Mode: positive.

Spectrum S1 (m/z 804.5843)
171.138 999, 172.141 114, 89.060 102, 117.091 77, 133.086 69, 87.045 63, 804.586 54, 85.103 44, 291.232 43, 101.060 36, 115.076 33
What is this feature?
Low-mass fragments fit 117.091 C6H13O2+, 89.060 C4H9O2+, 87.045 C4H7O2+. It comes off at 6.0 min.

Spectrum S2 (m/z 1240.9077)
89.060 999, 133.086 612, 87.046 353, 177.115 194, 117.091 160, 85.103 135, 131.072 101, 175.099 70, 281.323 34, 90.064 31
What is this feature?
Low-mass fragments fit 117.091 C6H13O2+, 89.060 C4H9O2+. It comes off at 6.5 min.

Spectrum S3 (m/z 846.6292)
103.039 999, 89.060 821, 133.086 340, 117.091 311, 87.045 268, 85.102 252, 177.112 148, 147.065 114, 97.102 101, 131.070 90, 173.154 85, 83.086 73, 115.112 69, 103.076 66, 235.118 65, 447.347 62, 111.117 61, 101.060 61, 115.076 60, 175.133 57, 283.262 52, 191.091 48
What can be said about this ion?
Low-mass fragments fit 117.091 C6H13O2+, 115.076 C6H11O2+, 111.117 C8H15+, 103.076 C5H11O2+, 103.039 C4H7O3+, 101.060 C5H9O2+, 97.102 C7H13+, 89.060 C4H9O2+, 87.045 C4H7O2+, 85.102 C6H13+, 83.086 C6H11+. It comes off at 5.9 min.

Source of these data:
Source given for the study: environmental samples
Mass spectrometer: Q Exactive
Study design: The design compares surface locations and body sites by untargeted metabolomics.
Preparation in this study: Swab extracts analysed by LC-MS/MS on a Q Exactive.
Material: car surface swab
Project: MS Human habitat Group 3
